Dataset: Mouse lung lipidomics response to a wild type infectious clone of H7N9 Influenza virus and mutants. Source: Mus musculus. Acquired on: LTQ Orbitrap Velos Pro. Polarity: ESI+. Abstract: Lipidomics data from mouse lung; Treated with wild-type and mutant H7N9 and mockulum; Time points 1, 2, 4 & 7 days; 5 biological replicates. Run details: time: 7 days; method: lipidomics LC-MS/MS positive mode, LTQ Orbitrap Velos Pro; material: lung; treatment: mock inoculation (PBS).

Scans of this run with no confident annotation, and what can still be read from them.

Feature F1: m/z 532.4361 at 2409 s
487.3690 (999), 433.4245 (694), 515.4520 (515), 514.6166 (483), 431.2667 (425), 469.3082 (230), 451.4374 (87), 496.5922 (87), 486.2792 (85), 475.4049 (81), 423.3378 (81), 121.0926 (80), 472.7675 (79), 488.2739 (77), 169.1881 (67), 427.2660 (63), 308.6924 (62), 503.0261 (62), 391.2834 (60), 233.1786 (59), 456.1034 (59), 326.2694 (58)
Best ion formula, uncertain: C33H58NO4+.

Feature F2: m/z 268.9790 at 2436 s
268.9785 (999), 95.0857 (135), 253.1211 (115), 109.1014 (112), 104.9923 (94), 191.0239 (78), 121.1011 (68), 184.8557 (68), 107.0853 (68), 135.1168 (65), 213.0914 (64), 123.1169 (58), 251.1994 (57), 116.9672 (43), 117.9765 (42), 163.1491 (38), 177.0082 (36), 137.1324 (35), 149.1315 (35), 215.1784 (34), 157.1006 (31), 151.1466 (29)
No confident match or formula.

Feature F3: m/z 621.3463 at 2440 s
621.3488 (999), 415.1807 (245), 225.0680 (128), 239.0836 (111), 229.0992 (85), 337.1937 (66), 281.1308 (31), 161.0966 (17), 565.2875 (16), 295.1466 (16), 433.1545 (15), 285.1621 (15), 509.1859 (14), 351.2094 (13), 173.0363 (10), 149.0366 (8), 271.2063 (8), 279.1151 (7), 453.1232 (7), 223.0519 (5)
Ranked ion formulas (unconfirmed): C34H55O6P2+ (score 0.60, explains 90%). If right, neutral C34H54O6P2, [M+H]+. If C34H55O6P2+: fragment formulas: 565.2875 C30H47O6P2+, 415.1807 C20H33O5P2+, 351.2094 C20H32O3P+, 337.1937 C19H30O3P+, 295.1466 C16H24O3P+, 285.1621 C15H26O3P+, 281.1308 C15H22O3P+, 239.0836 C12H16O3P+, 229.0992 C11H18O3P+, 225.0680 C11H14O3P+, 173.0363 C7H10O3P+, 161.0966 C11H13O+.

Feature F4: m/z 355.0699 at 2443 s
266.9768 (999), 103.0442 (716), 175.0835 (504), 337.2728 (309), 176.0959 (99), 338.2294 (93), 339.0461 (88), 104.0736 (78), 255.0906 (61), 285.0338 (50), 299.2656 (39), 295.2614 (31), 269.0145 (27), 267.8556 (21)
Reads as siloxane background ion. A better scan would help confirm this.

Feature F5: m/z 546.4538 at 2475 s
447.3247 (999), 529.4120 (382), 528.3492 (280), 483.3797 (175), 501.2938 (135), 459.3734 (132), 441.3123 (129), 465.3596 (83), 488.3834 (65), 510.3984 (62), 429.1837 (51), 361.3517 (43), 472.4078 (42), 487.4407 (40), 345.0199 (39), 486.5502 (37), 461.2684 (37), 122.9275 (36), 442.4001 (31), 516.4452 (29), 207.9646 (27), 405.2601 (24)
Best ion formula, uncertain: C34H60NO4+. A better scan would help confirm this. Some main peaks are unassigned, so the spectrum may be mixed.

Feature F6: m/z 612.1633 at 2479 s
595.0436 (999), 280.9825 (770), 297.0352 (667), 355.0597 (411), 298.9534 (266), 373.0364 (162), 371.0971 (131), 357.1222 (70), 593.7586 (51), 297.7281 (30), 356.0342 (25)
Reads as siloxane background ion. A better scan would help confirm this.

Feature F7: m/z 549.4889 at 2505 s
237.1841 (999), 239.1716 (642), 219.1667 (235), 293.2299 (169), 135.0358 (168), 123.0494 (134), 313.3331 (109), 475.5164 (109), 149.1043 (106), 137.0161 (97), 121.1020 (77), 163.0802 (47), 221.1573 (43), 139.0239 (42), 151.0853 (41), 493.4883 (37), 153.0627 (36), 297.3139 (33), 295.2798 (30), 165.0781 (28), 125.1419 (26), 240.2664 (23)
The ion is C35H65O4+. A better scan would help confirm this.

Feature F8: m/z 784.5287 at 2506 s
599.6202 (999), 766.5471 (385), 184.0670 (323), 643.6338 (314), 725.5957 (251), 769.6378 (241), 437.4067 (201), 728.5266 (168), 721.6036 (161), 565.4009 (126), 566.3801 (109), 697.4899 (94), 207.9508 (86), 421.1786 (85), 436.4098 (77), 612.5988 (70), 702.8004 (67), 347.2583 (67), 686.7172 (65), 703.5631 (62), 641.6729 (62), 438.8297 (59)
Best ion formula, uncertain: C48H70N3O6+. This ion alone may not settle the call. Some main peaks are unassigned, so the spectrum may be mixed.

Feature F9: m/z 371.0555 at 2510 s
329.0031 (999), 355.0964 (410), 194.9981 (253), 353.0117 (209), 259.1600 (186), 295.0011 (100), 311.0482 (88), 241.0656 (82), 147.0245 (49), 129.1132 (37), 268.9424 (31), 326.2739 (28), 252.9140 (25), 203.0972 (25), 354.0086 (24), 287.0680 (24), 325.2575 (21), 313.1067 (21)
Reads as metal adduct ion. A better scan would help confirm this.

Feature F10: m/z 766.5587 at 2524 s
549.4873 (999, C35H65O4+), 198.9742 (310), 184.0734 (133, C5H15NO4P+), 311.2580 (94, C19H35O3+), 313.2741 (83, C19H37O3+), 237.2213 (80, C16H29O+), 95.0858 (54, C7H11+), 239.2366 (45, C16H31O+), 135.1171 (44, C10H15+), 121.1013 (40), 109.1013 (38), 123.1169 (36), 199.9771 (34), 219.2106 (34), 137.1324 (29), 97.1011 (27), 216.9852 (23)
Best ion formula, uncertain: C40H81NO10P+.

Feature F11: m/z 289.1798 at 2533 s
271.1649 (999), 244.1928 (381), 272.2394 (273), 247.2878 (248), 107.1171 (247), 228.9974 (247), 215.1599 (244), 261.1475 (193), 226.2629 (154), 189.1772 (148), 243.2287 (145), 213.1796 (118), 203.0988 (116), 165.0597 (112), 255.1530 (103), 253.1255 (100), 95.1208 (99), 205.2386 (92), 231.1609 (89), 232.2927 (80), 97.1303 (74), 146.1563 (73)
Best ion formula, uncertain: C18H25O3+. Some main peaks are unassigned, so the spectrum may be mixed.

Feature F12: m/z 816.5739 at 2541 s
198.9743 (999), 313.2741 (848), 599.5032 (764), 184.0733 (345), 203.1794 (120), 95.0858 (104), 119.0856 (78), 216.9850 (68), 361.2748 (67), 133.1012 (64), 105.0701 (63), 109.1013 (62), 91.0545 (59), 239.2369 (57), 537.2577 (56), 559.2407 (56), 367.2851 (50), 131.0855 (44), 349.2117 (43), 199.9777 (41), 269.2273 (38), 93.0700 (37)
Fragments with one fitting formula: 133.1012 C10H13+, 119.0856 C9H11+, 109.1013 C8H13+, 105.0701 C8H9+, 95.0858 C7H11+, 91.0545 C7H7+.

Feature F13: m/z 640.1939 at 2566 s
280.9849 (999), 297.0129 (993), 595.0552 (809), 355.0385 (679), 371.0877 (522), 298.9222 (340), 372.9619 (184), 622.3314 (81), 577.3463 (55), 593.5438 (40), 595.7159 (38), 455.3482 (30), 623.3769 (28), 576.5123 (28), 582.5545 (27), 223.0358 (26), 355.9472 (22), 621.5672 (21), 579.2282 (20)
Reads as siloxane background ion. A better scan would help confirm this.

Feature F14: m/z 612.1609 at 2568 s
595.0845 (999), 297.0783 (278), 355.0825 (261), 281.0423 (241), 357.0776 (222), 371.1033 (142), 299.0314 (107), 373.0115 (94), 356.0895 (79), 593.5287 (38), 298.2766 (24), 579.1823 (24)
Reads as siloxane background ion. A better scan would help confirm this.

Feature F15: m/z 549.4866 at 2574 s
313.2747 (999, C19H37O3+), 237.1846 (690, C15H25O2+), 239.2089 (328), 531.4459 (212), 219.1668 (183), 135.0465 (132), 461.0246 (97), 137.1369 (91), 532.3834 (89), 123.1086 (85), 311.1745 (68), 293.2783 (67), 489.5228 (56), 238.1457 (55), 221.2306 (50), 541.0914 (49), 149.1251 (49), 504.4663 (49), 493.4345 (40), 297.3156 (38), 462.0251 (37), 165.1661 (35)
Ion C35H65O4+, likely [M+H-H2O]+ of C35H66O5; structure open. A better scan would help confirm this.
